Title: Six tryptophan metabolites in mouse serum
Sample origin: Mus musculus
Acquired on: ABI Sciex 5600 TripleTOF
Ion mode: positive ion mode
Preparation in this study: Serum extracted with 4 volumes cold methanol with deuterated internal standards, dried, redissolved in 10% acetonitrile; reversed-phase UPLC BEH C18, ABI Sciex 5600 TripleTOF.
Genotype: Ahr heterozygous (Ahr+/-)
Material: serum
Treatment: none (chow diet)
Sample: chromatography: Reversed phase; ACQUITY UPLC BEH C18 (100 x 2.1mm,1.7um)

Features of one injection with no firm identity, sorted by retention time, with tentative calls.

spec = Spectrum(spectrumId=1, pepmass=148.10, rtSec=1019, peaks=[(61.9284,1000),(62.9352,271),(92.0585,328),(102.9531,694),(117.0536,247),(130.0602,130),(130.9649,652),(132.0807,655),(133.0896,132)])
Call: Likely inorganic or metal-containing ion. A better scan would help confirm this.

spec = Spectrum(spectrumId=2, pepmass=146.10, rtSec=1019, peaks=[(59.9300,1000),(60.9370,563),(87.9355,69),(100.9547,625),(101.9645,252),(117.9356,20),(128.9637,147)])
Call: Likely inorganic or metal-containing ion.

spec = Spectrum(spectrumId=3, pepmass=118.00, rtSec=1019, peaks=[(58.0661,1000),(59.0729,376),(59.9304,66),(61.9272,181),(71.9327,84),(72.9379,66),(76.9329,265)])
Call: Likely inorganic or metal-containing ion. A better scan would help confirm this.

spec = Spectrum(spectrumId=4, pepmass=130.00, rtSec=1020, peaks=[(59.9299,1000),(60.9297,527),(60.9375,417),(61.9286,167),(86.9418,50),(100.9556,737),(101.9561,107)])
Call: Likely inorganic or metal-containing ion.

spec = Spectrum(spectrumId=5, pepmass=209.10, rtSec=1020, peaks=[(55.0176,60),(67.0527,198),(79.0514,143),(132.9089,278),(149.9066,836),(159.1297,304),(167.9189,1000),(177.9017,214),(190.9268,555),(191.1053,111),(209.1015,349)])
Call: Likely inorganic or metal-containing ion. A better scan would help confirm this.

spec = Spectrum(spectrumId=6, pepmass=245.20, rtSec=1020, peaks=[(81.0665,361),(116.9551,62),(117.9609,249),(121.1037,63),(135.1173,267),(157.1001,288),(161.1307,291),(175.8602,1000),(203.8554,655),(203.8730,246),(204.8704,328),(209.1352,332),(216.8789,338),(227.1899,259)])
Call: Likely inorganic or metal-containing ion. A better scan would help confirm this.

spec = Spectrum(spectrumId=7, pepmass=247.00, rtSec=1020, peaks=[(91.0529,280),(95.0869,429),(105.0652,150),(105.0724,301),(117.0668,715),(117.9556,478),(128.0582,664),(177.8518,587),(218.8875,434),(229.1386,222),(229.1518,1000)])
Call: Likely inorganic or metal-containing ion. A better scan would help confirm this.

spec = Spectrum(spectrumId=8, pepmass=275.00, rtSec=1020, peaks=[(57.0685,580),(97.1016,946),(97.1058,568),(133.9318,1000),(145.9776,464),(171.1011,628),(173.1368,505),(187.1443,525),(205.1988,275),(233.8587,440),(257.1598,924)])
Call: Likely inorganic or metal-containing ion. A better scan would help confirm this.

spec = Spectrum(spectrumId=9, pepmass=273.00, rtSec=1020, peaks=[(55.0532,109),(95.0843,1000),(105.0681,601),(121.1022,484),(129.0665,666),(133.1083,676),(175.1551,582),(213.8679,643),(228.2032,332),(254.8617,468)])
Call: Likely inorganic or metal-containing ion. A better scan would help confirm this.

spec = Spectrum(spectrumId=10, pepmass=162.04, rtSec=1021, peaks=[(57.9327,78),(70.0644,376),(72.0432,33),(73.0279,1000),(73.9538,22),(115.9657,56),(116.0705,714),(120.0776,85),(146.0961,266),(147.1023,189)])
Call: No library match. No confident formula.

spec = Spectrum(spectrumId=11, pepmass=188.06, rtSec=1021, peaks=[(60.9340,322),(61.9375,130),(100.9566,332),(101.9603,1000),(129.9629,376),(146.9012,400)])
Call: Likely inorganic or metal-containing ion.

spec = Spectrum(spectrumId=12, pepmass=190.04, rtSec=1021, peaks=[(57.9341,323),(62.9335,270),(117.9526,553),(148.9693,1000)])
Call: Likely inorganic or metal-containing ion. A better scan would help confirm this.

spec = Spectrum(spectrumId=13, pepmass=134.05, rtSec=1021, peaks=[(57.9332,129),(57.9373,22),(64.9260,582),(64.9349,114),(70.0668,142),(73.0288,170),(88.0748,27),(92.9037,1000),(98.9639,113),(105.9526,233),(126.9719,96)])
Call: Likely inorganic or metal-containing ion.

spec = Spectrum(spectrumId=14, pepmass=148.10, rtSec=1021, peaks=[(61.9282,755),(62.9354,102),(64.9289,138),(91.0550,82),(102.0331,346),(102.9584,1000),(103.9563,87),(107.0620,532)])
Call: Likely inorganic or metal-containing ion. A better scan would help confirm this.

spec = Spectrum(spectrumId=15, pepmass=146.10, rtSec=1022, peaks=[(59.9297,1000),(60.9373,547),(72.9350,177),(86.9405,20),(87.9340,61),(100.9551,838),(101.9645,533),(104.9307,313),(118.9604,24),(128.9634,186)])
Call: Likely inorganic or metal-containing ion.

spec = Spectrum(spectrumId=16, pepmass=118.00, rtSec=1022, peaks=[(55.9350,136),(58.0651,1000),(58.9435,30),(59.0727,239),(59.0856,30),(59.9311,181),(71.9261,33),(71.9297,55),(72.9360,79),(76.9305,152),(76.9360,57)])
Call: Likely inorganic or metal-containing ion. A better scan would help confirm this.

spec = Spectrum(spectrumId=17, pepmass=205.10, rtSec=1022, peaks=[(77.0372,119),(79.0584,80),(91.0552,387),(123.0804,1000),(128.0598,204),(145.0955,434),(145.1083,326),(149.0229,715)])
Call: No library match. No confident formula. Small ions: 145.1083 C5H13N4O+.

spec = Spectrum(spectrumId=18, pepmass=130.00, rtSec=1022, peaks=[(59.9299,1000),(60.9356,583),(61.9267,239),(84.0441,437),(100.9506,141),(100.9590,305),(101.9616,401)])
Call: Likely inorganic or metal-containing ion.

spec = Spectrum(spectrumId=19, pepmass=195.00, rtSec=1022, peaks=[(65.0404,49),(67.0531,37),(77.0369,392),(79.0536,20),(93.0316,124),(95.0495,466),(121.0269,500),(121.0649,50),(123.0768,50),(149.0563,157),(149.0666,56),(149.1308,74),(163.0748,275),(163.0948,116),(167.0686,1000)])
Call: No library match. No confident formula.

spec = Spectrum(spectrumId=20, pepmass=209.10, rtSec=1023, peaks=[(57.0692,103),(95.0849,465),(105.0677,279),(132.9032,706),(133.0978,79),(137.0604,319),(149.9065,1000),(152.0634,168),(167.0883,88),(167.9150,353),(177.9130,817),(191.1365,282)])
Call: Likely inorganic or metal-containing ion.

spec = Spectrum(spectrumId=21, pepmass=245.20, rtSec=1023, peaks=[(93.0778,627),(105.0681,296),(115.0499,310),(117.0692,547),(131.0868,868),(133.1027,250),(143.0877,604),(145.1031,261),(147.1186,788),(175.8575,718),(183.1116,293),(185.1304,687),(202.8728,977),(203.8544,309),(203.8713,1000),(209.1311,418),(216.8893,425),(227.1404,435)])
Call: Likely inorganic or metal-containing ion. A better scan would help confirm this.

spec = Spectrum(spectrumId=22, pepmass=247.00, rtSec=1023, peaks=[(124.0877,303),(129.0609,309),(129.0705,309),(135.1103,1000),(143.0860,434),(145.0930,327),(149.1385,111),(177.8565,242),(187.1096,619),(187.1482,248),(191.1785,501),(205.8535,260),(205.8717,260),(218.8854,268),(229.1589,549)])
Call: Likely inorganic or metal-containing ion. A better scan would help confirm this.

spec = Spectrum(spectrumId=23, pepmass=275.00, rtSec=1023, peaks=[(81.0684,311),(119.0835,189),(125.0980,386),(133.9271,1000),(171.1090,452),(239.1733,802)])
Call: Likely inorganic or metal-containing ion. A better scan would help confirm this.

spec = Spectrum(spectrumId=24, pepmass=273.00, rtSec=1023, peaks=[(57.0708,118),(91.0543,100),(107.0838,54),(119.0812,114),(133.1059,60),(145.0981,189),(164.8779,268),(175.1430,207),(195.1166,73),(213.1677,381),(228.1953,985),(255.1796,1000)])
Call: Likely inorganic or metal-containing ion. A better scan would help confirm this.

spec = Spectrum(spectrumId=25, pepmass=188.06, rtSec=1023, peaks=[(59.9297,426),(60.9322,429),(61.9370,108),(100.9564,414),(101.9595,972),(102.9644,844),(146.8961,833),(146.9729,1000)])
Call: Likely inorganic or metal-containing ion.
